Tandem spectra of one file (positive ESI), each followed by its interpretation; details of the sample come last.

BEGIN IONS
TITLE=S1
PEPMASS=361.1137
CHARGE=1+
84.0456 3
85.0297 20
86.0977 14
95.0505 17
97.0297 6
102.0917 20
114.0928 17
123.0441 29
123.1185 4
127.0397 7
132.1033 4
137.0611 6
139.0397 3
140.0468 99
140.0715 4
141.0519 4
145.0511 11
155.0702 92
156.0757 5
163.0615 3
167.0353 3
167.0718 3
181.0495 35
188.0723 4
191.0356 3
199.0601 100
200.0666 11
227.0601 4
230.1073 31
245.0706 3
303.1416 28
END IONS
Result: Mass differences fit C6H10O5 to 199.0601, C6H12O6 to 181.0495. Small ions: 155.0702 C8H11O3+, 145.0511 C7H5N4+, 127.0397 C6H7O3+, 123.0441 C7H7O2+, 102.0917 C5H12NO+. RT 1.1 min.

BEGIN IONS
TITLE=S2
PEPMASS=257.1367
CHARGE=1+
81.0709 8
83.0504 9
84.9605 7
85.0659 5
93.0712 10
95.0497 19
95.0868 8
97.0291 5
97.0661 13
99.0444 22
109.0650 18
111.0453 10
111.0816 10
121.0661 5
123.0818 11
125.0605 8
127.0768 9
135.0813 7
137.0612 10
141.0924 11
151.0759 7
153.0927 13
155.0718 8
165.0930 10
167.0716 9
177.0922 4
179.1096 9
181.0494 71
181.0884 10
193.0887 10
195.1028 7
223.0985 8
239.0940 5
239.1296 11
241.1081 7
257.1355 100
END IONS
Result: Small ions: 109.0650 C7H9O+. RT 1.4 min.

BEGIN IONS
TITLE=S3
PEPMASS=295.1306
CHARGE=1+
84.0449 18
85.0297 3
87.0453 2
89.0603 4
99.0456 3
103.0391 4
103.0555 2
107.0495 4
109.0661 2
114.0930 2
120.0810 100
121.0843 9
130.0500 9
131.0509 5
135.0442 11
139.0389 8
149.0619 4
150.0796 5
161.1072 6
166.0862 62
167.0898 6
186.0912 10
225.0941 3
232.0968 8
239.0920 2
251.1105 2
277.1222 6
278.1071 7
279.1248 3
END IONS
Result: Small ions: 161.1072 C10H13N2+, 139.0389 C7H7O3+, 130.0500 C5H8NO3+, 120.0810 C8H10N+, 84.0449 C4H6NO+. Often a marker: 120.0810 (phenylalanine immonium), 84.0449 (glutamate or glutamine fragment); isomers are possible. RT 1.6 min.

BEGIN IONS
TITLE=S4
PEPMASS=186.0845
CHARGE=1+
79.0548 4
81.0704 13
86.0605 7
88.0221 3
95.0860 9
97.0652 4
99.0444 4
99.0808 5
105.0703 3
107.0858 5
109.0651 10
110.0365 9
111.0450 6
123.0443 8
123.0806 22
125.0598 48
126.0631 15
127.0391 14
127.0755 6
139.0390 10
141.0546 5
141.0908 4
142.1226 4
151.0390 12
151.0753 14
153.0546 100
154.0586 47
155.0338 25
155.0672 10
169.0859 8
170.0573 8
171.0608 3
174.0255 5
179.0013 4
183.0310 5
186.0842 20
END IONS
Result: [M+H]+ of C9H12O4; probably 3,4,5-Trimethoxyphenol, COc1cc(O)cc(OC)c1OC or a near isomer. Class: Phenols. What was isolated is the M+1 isotope of that ion. Estimated probability 0.71. RT 1.6 min.

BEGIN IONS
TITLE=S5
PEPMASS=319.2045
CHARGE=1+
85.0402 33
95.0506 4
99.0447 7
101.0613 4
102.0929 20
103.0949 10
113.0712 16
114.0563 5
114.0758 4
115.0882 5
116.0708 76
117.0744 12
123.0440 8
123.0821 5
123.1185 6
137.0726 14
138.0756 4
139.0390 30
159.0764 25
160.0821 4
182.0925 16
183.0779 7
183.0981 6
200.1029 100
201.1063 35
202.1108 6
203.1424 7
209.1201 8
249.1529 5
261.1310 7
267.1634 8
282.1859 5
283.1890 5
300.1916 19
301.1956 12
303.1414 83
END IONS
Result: Small ions: 159.0764 C6H11N2O3+, 116.0708 C5H10NO2+, 113.0712 C5H9N2O+, 99.0447 C5H7O2+, 85.0402 C3H5N2O+. RT 1.7 min.

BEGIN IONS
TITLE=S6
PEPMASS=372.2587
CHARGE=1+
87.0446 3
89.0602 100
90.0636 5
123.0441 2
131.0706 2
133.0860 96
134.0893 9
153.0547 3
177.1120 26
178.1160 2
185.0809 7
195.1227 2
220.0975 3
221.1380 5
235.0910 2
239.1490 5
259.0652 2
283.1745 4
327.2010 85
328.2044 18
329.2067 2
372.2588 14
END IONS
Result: C16H38NO8+; most likely C16H34O8 as [M+NH4]+. No structure assigned. Class: Organooxygen compounds. Estimated probability 0.87. RT 1.8 min.
Annotated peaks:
- m/z 372.2588 C16H38NO8+ precursor
- m/z 327.2010 C14H31O8+ (C2H7N lost)
- m/z 283.1745 C12H27O7+ (C4H11NO lost)
- m/z 239.1490 C10H23O6+
- m/z 185.0809 C9H13O4+
- m/z 177.1120 C8H17O4+
- m/z 133.0860 C6H13O3+
- m/z 89.0602 C4H9O2+
Structure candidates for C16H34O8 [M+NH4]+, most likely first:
- CCOCCOCCOCCOCCOCCOCCOCCO: 0.30
- CCC(O)COCCOCCOCCOCCOCCOCCO: 0.05
- other: 0.65

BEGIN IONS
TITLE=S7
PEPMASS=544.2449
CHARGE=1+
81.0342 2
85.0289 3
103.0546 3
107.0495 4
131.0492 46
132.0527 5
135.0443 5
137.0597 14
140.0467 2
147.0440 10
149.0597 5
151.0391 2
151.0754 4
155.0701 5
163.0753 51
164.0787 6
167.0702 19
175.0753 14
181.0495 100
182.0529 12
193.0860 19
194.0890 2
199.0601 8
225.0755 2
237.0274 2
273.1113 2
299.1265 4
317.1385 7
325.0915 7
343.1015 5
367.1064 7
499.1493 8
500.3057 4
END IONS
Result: Tentative formulas, best first: C31H34N3O6+ (score 0.08, explains 90%). RT 2.3 min.

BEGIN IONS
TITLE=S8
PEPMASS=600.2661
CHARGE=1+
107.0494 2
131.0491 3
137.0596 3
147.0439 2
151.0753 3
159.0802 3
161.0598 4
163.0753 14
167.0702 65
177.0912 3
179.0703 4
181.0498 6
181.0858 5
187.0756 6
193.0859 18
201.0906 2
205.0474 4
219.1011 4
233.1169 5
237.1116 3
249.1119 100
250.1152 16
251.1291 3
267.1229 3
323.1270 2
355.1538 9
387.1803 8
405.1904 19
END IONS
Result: [M+NH4]+ of C28H38O13; probably Lyoniresinol 9'-glucoside, COc1cc(C2c3c(cc(OC)c(O)c3OC)CC(CO)C2COC2OC(CO)C(O)C(O)C2O)cc(OC)c1O or a near isomer. Class: Lignan glycosides. Estimated probability 0.74. RT 2.4 min.
Annotated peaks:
- m/z 405.1904 C22H29O7+
- m/z 387.1803 C22H27O6+
- m/z 249.1119 C14H17O4+
- m/z 233.1169 C14H17O3+
- m/z 219.1011 C13H15O3+
- m/z 193.0859 C11H13O3+
- m/z 187.0756 C12H11O2+
- m/z 181.0858 C10H13O3+
- m/z 181.0498 C9H9O4+
- m/z 179.0703 C10H11O3+
- m/z 167.0702 C9H11O3+
- m/z 163.0753 C10H11O2+
- m/z 161.0598 C10H9O2+
Structure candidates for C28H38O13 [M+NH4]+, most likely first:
- Lyoniresinol 9'-glucoside, COc1cc(C2c3c(cc(OC)c(O)c3OC)CC(CO)C2COC2OC(CO)C(O)C(O)C2O)cc(OC)c1O: 0.36
- 5,5'-Dimethoxylariciresinol 4-O-glucoside, COc1cc(CC2COC(c3cc(OC)c(OC4OC(CO)C(O)C(O)C4O)c(OC)c3)C2CO)cc(OC)c1O: 0.04
- other: 0.60

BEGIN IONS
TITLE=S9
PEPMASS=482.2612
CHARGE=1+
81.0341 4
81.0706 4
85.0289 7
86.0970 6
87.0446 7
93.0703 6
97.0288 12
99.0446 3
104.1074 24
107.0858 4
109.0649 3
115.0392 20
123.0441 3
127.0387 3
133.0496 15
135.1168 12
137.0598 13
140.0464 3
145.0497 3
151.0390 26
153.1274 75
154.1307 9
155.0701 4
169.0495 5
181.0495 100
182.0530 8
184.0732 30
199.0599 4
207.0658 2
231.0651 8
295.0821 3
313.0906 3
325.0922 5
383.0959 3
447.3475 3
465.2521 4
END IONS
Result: Small ions: 153.1274 C10H17O+, 135.1168 C10H15+, 115.0392 C5H7O3+, 104.1074 C5H14NO+, 97.0288 C5H5O2+, 93.0703 C7H9+, 87.0446 C4H7O2+, 86.0970 C5H12N+, 85.0289 C4H5O2+. Often a marker: 104.1074 (choline); isomers are possible. RT 2.6 min.

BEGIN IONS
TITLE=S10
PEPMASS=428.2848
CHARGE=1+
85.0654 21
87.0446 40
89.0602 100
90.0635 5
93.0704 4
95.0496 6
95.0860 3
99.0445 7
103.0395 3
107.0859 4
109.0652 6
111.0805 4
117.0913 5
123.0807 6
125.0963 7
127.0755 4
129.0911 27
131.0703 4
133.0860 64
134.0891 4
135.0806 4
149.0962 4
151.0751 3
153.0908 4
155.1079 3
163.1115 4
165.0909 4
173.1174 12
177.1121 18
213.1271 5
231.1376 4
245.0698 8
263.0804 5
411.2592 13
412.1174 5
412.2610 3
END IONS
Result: [M+NH4]+ of C19H38O9; best candidate, uncertain: C=CCOCCOCCOCCOCCOCCOCCOCCOCCO. Class: Organooxygen compounds. Estimated probability 0.59. RT 2.8 min.
Annotated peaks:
- m/z 411.2592 C19H39O9+ (NH3 lost)
- m/z 231.1376 C15H19O2+
- m/z 213.1271 C15H17O+
- m/z 177.1121 C8H17O4+
- m/z 173.1174 C9H17O3+
- m/z 165.0909 C10H13O2+
- m/z 153.0908 C9H13O2+
- m/z 133.0860 C6H13O3+
- m/z 129.0911 C7H13O2+
- m/z 127.0755 C7H11O2+
- m/z 117.0913 C6H13O2+
- m/z 109.0652 C7H9O+
- m/z 107.0859 C8H11+
- m/z 99.0445 C5H7O2+
- m/z 95.0496 C6H7O+
- m/z 89.0602 C4H9O2+
- m/z 87.0446 C4H7O2+
- m/z 85.0654 C5H9O+
Structure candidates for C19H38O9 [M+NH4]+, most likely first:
- C=CCOCCOCCOCCOCCOCCOCCOCCOCCO: 0.59
- C=C(C)OCCOCCOCCOCCOCCOCCOCCOCCO: 0.05
- other: 0.36

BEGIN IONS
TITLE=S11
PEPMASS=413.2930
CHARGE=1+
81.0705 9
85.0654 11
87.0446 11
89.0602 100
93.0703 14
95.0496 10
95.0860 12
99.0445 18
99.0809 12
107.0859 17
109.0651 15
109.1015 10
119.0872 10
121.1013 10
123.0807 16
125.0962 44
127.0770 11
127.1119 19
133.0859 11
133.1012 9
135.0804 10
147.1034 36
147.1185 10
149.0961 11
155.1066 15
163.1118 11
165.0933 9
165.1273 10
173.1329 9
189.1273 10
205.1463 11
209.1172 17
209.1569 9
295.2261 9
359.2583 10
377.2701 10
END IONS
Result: Small ions: 173.1329 C13H17+, 165.1273 C11H17O+, 163.1118 C11H15O+, 155.1066 C9H15O2+, 149.0961 C10H13O+, 135.0804 C9H11O+, 133.1012 C10H13+, 133.0859 C6H13O3+, 127.1119 C8H15O+, 121.1013 C9H13+, 109.1015 C8H13+, 109.0651 C7H9O+, 107.0859 C8H11+, 99.0809 C6H11O+, 99.0445 C5H7O2+, 95.0860 C7H11+, 95.0496 C6H7O+, 93.0703 C7H9+, 89.0602 C4H9O2+, 87.0446 C4H7O2+, 85.0654 C5H9O+, 81.0705 C6H9+. Often a marker: 89.0602 (polyethylene glycol unit); isomers are possible. RT 3.1 min.

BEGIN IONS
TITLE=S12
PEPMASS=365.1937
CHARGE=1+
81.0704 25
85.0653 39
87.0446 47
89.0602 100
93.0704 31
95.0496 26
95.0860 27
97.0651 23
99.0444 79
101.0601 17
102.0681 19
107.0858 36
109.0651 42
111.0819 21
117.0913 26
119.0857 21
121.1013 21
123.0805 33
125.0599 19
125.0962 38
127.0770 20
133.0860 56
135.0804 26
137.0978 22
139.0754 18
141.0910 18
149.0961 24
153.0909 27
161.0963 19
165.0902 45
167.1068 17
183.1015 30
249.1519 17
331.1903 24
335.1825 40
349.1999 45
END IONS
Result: Best ion formula, uncertain: C18H30NaO6+. This spectrum alone may not be enough to confirm it. Estimated probability 0.64. RT 3.2 min.
Annotated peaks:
- m/z 335.1825 C17H28NaO5+ (CH2O lost)
- m/z 183.1015 C10H15O3+
- m/z 167.1068 C10H15O2+
- m/z 165.0902 C10H13O2+
- m/z 161.0963 C11H13O+
- m/z 153.0909 C9H13O2+
- m/z 149.0961 C10H13O+
- m/z 141.0910 C8H13O2+
- m/z 139.0754 C8H11O2+
- m/z 135.0804 C9H11O+
- m/z 133.0860 C6H13O3+
- m/z 125.0599 C7H9O2+
- m/z 121.1013 C9H13+
- m/z 119.0857 C9H11+
- m/z 117.0913 C6H13O2+
- m/z 109.0651 C7H9O+
- m/z 107.0858 C8H11+
- m/z 101.0601 C5H9O2+
- m/z 99.0444 C5H7O2+
- m/z 97.0651 C6H9O+
- m/z 95.0860 C7H11+
- m/z 95.0496 C6H7O+
- m/z 93.0704 C7H9+
- m/z 89.0602 C4H9O2+
- m/z 87.0446 C4H7O2+
- m/z 85.0653 C5H9O+
- m/z 81.0704 C6H9+

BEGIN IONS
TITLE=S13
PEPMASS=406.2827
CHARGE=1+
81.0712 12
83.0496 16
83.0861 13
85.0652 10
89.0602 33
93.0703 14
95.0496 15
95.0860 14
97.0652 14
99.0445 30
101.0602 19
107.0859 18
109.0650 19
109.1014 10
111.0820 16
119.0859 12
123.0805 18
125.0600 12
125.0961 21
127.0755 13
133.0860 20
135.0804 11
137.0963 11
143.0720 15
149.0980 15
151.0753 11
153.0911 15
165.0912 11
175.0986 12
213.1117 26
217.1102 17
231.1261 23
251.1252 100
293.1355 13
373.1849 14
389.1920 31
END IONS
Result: Small ions: 137.0963 C9H13O+, 135.0804 C9H11O+, 133.0860 C6H13O3+, 127.0755 C7H11O2+, 125.0600 C7H9O2+, 119.0859 C9H11+, 109.1014 C8H13+, 109.0650 C7H9O+, 107.0859 C8H11+, 101.0602 C5H9O2+, 99.0445 C5H7O2+, 97.0652 C6H9O+, 95.0860 C7H11+, 95.0496 C6H7O+, 93.0703 C7H9+, 89.0602 C4H9O2+, 85.0652 C5H9O+, 83.0861 C6H11+, 83.0496 C5H7O+. Often a marker: 133.0860 (polyethylene glycol unit), 89.0602 (polyethylene glycol unit); isomers are possible. RT 3.3 min.

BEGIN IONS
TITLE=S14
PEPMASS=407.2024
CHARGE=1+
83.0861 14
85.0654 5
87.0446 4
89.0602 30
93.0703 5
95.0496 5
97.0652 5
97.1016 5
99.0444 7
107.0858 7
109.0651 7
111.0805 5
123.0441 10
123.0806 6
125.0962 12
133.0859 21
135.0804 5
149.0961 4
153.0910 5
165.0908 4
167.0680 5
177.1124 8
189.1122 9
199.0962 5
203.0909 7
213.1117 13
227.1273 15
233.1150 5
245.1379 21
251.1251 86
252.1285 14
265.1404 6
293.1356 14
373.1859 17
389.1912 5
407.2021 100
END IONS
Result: Best ion formula, uncertain: C20H32NaO7+. A better scan would help confirm this. Estimated probability 0.70. RT 3.3 min.
Annotated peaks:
- m/z 407.2021 C20H32NaO7+ precursor
- m/z 293.1356 C14H22NaO5+
- m/z 265.1404 C13H22NaO4+
- m/z 251.1251 C12H20NaO4+
- m/z 245.1379 C12H21O5+
- m/z 233.1150 C12H18NaO3+
- m/z 227.1273 C12H19O4+
- m/z 213.1117 C11H17O4+
- m/z 203.0909 C9H15O5+
- m/z 199.0962 C10H15O4+
- m/z 189.1122 C9H17O4+
- m/z 177.1124 C8H17O4+
- m/z 167.0680 C7H12NaO3+
- m/z 165.0908 C10H13O2+
- m/z 153.0910 C9H13O2+
- m/z 149.0961 C10H13O+
- m/z 135.0804 C9H11O+
- m/z 133.0859 C6H13O3+
- m/z 123.0441 C7H7O2+
- m/z 111.0805 C7H11O+
- m/z 109.0651 C7H9O+
- m/z 107.0858 C8H11+
- m/z 99.0444 C5H7O2+
- m/z 97.1016 C7H13+
- m/z 97.0652 C6H9O+
- m/z 95.0496 C6H7O+
- m/z 93.0703 C7H9+
- m/z 89.0602 C4H9O2+
- m/z 87.0446 C4H7O2+
- m/z 85.0654 C5H9O+
- m/z 83.0861 C6H11+

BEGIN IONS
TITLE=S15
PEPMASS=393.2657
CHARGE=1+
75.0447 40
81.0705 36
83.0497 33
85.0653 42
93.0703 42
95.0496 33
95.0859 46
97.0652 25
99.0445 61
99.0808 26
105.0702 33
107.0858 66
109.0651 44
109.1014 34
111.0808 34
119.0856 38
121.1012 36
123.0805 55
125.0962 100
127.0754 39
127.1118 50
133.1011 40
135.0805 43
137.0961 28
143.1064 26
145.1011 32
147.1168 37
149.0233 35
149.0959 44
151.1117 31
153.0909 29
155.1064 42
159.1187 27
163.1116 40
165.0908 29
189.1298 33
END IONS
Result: Small ions: 163.1116 C11H15O+, 151.1117 C10H15O+, 149.0959 C10H13O+, 147.1168 C11H15+, 145.1011 C11H13+, 137.0961 C9H13O+, 135.0805 C9H11O+, 133.1011 C10H13+, 127.1118 C8H15O+, 127.0754 C7H11O2+, 121.1012 C9H13+, 119.0856 C9H11+, 111.0808 C7H11O+, 109.1014 C8H13+, 109.0651 C7H9O+, 107.0858 C8H11+, 105.0702 C8H9+, 99.0808 C6H11O+, 99.0445 C5H7O2+, 97.0652 C6H9O+, 95.0859 C7H11+, 95.0496 C6H7O+, 93.0703 C7H9+, 85.0653 C5H9O+, 83.0497 C5H7O+, 81.0705 C6H9+, 75.0447 C3H7O2+. Tentative formulas, best first: C20H41O5S+ (score 0.45, explains 100%). RT 3.6 min.

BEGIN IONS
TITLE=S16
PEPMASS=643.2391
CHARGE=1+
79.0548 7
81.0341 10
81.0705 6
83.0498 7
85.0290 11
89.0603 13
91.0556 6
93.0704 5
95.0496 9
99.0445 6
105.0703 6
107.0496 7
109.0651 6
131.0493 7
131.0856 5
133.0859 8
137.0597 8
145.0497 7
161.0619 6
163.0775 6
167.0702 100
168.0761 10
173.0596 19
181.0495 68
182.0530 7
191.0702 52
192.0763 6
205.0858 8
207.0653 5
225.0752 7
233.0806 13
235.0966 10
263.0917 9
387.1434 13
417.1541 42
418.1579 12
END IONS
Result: C33H39O13+; most likely C33H38O13 as [M+H]+. No structure assigned. Class: Furanoid lignans. Estimated probability 0.89. RT 3.7 min.
Annotated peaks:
- m/z 417.1541 C22H25O8+
- m/z 387.1434 C21H23O7+
- m/z 263.0917 C14H15O5+
- m/z 235.0966 C13H15O4+
- m/z 233.0806 C13H13O4+
- m/z 225.0752 C11H13O5+
- m/z 207.0653 C11H11O4+
- m/z 205.0858 C12H13O3+
- m/z 191.0702 C11H11O3+
- m/z 181.0495 C9H9O4+
- m/z 173.0596 C11H9O2+
- m/z 167.0702 C9H11O3+
- m/z 145.0497 C6H9O4+
- m/z 137.0597 C8H9O2+
- m/z 133.0859 C6H13O3+
- m/z 131.0856 C10H11+
- m/z 131.0493 C9H7O+
- m/z 109.0651 C7H9O+
- m/z 107.0496 C7H7O+
- m/z 105.0703 C8H9+
- m/z 99.0445 C5H7O2+
- m/z 95.0496 C6H7O+
- m/z 93.0704 C7H9+
- m/z 89.0603 C4H9O2+
- m/z 85.0290 C4H5O2+
- m/z 83.0498 C5H7O+
- m/z 81.0705 C6H9+
- m/z 81.0341 C5H5O+
- m/z 79.0548 C6H7+

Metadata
Source given for the study: environmental samples
Mass spectrometer: Q-Exactive
Preparation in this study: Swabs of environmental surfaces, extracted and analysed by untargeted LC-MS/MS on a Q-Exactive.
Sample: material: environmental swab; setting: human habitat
Project: MS Human Habitat Group 2
Keywords: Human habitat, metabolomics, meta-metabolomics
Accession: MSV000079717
